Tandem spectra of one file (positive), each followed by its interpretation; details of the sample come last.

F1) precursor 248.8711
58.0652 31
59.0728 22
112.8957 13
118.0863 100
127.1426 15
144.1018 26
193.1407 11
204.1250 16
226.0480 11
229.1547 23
Formula: undetermined. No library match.

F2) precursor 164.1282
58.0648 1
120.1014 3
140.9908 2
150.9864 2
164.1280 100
C7H18NO3+; most likely C7H17NO3 as [M+H]+. No structure assigned.

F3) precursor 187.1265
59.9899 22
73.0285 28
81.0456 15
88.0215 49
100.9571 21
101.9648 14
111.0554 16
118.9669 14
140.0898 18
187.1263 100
Formula: undetermined. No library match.

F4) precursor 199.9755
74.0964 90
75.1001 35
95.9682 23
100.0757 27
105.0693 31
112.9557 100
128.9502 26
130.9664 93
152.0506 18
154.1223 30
Formula: undetermined. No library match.

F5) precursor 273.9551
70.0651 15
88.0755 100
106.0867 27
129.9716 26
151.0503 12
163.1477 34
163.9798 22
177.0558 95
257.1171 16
By mass alone: 70.0651 C4H8N+. Formula: undetermined. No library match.

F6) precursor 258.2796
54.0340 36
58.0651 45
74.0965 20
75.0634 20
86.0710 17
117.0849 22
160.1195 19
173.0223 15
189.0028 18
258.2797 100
Ion formula probably C16H36NO+.

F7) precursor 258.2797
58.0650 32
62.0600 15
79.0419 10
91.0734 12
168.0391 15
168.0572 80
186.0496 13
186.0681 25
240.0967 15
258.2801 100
By mass alone: 62.0600 C2H8NO+, 58.0650 C3H8N+. Formula: undetermined. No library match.

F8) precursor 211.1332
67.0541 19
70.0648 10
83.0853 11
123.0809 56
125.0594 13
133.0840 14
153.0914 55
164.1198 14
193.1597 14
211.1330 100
By mass alone: 153.0914 C9H13O2+, 123.0809 C8H11O+, 83.0853 C6H11+, 67.0541 C5H7+. Formula: undetermined. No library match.

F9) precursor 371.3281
59.0601 23 C2H7N2+
71.0856 17 C5H11+
89.0597 40
156.0058 12
184.0754 14
211.2060 16 C14H27O+ loss of C7H16N2O2
268.2629 100 C17H34NO+ loss of C4H9NO2
292.0935 21
329.9659 12
353.1718 22
Ion formula probably C21H43N2O3+.

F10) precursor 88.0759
58.0649 6 C3H8N+ loss of CH2O
70.0647 7 C4H8N+ loss of H2O
71.0854 9
71.9908 2
88.0757 100 C4H10NO+ precursor
C4H10NO+; most likely C4H9NO as [M+H]+. No structure assigned.
Chance of each structure for C4H9NO [M+H]+: Morpholine, C1COCCN1, p=34%; Dimethylacetamide, CC(=O)N(C)C, p=10%; 2-amino-2-methylcyclopropan-1-ol, CC1(N)CC1O, p=8%; something else, p=48%

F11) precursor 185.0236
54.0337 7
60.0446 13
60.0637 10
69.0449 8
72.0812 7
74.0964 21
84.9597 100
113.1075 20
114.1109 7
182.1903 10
By mass alone: 69.0449 C3H5N2+, 60.0446 C2H6NO+, 54.0337 C3H4N+. Formula: undetermined. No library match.

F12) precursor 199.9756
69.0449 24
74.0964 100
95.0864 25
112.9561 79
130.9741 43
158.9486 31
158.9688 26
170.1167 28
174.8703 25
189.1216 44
Formula: undetermined. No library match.

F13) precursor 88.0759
60.0806 14 C3H10N+ loss of CO
70.0654 25 C4H8N+ loss of H2O
88.0760 100 C4H10NO+ precursor
C4H10NO+; most likely C4H9NO as [M+H]+. No structure assigned.
Chance of each structure for C4H9NO [M+H]+: Isobutyramide, CC(C)C(N)=O, p=22%; Butyramide, CCCC(N)=O, p=4%; something else, p=74%

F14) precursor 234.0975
54.0340 17 C3H4N+ loss of C6H12O6
65.0386 7 C5H5+ loss of C4H11NO6
69.0445 16
73.0284 100 C3H5O2+ loss of C6H11NO4
81.0448 14
95.9736 5
97.9688 11
153.1272 6
188.0923 26 C8H14NO4+ loss of CH2O2
202.0769 7
Ion formula probably C9H16NO6+.

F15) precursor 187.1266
59.9901 4 CH2NS+ loss of C8H17N
60.9387 4
73.0279 5
74.0964 8 C4H12N+ loss of C5H7NS
88.0216 100 C3H6NS+ loss of C6H13N
100.0238 5
111.0917 3
118.9672 12
187.1271 39 C9H19N2S+ precursor
C9H19N2S+; most likely C9H18N2S as [M+H]+. No structure assigned.

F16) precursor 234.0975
54.0338 79 C3H4N+ loss of C6H12O6
56.0494 26 C3H6N+ loss of C6H10O6
71.0730 35
73.0283 77 C3H5O2+ loss of C6H11NO4
74.0963 26 C4H12N+ loss of C5H4O6
86.0961 100 C5H12N+ loss of C4H4O6
98.9842 52
102.1275 47 C6H16N+ loss of C3O6
188.0921 71 C8H14NO4+ loss of CH2O2
234.0969 42 C9H16NO6+ precursor
Ion formula probably C9H16NO6+.
Chance of each structure for C9H15NO6 [M+H]+: 3-[bis(2-carboxyethyl)amino]propanoic acid, O=C(O)CCN(CCC(=O)O)CCC(=O)O, p=14%; something else, p=86%

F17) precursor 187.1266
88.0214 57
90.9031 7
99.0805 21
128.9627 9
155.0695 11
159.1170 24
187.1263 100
Formula: undetermined. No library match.

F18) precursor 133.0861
89.0602 100 C4H9O2+ loss of C2H4O
105.0707 13
133.0858 15 C6H13O3+ precursor
The ion is C6H13O3+.
Chance of each structure: Triethylene glycol, OCCOCCOCCO as [M+H-H2O]+, p=30%; Paraldehyde, CC1OC(C)OC(C)O1 as [M+H]+, p=11%; 9-Crown-3, C1COCCOCCO1 as [M+H]+, p=7%; something else, p=52%

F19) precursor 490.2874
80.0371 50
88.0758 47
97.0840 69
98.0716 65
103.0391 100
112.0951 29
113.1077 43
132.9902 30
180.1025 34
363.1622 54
By mass alone: 113.1077 C6H13N2+, 103.0391 C4H7O3+, 88.0758 C4H10NO+. Formula: undetermined. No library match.

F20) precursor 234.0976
55.0544 4
73.0284 100 C3H5O2+ loss of C6H11NO4
188.0918 33 C8H14NO4+ loss of CH2O2
194.0730 9
234.0961 13 C9H16NO6+ precursor
C9H16NO6+; most likely C9H15NO6 as [M+H]+. No structure assigned.
Chance of each structure for C9H15NO6 [M+H]+: COC(=O)C(O)CC(CC1OCCO1)=NO, p=14%; COC(=O)C(O)C=C(CC1OCCO1)NO, p=4%; something else, p=82%

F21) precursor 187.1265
79.9453 5
83.0852 21 C6H11+ loss of C3H8N2S
88.0215 100 C3H6NS+ loss of C6H13N
97.0758 7 C5H9N2+ loss of C4H10S
100.9566 14
101.9646 7
105.0346 5
155.0701 10
187.1263 97 C9H19N2S+ precursor
C9H19N2S+; most likely C9H18N2S as [M+H]+. No structure assigned.
Chance of each structure for C9H18N2S [M+H]+: 3-cyclohexyl-1,1-dimethylthiourea, CN(C)C(=S)NC1CCCCC1, p=5%; 3-butyl-2,3,6,7-tetrahydro-1,4-thiazepin-5-amine, CCCCC1CSCCC(N)=N1, p=4%; CSCC(N)=NC1CCCCC1 (in silico), p=4%; something else, p=87%

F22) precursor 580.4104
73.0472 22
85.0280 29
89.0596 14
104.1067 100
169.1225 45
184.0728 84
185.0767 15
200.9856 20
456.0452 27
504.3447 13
By mass alone: 169.1225 C10H17O2+, 104.1067 C5H14NO+, 89.0596 C4H9O2+, 85.0280 C4H5O2+. Formula: undetermined. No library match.

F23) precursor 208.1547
58.0653 9 C3H8N+ loss of C6H14O4
69.0701 3 C5H9+ loss of C4H13NO4
80.0492 5 C5H6N+ loss of C4H16O4
90.0173 7
100.1120 11 C6H14N+ loss of C3H8O4
102.0911 9 C5H12NO+ loss of C4H10O3
111.0549 10
122.9894 6
134.0968 3
208.1538 100 C9H22NO4+ precursor
Ion formula probably C9H22NO4+.
Chance of each structure for C9H21NO4 [M+H]+: 2-[2-[2-[2-(methylamino)ethoxy]ethoxy]ethoxy]ethanol, CNCCOCCOCCOCCO, p=27%; 2-[2-[2-(2-hydroxyethoxy)ethoxy]ethyl-methylamino]ethanol, CN(CCO)CCOCCOCCO, p=12%; something else, p=61%

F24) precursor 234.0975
51.0104 8
52.0182 8 C3H2N+ loss of C6H14O6
53.0262 12
54.0355 9
73.0282 72 C3H5O2+ loss of C6H11NO4
80.0374 7
114.0923 7
188.0918 100 C8H14NO4+ loss of CH2O2
209.1204 7
216.1820 8
Ion formula probably C9H16NO6+.

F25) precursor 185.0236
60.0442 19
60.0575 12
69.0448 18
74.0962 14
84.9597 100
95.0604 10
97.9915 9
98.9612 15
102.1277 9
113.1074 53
By mass alone: 69.0448 C3H5N2+, 60.0442 C2H6NO+. Formula: undetermined. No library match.

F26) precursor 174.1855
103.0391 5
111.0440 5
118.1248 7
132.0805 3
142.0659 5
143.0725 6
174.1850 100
Ion formula probably C10H24NO+.

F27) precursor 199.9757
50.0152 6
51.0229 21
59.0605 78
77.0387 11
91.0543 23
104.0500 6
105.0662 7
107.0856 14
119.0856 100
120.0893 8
By mass alone: 51.0229 C4H3+. Formula: undetermined. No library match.

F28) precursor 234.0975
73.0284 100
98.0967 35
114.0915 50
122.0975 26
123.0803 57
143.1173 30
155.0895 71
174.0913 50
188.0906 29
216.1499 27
C9H16NO6+; most likely C9H15NO6 as [M+H]+. No structure assigned.

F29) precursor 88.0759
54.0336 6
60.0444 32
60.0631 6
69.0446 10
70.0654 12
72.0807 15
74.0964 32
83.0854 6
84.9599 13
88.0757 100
C4H10NO+; most likely C4H9NO as [M+H]+. No structure assigned.

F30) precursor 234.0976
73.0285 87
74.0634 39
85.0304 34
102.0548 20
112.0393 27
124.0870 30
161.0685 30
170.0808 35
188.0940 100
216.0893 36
Ion formula probably C9H16NO6+.
